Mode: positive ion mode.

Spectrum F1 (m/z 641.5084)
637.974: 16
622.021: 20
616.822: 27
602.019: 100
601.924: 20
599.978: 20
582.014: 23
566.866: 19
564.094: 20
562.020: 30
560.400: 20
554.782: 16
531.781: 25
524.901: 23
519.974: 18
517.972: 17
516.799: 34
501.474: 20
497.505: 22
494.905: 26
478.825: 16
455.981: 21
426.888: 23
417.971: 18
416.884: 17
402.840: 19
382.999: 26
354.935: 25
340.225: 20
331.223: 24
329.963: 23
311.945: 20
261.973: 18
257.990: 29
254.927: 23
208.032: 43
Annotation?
Likely inorganic or metal-containing ion. Confidence 0.65. RT 1.3 min.

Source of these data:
Sample origin: Homo sapiens
Acquired on: impact
Extract: ethanol-water (9:1)
Method: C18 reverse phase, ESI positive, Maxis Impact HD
Time: day 0
Clinical group: healthy
Material: feces
Data set: Malawi Legume Study
Accession: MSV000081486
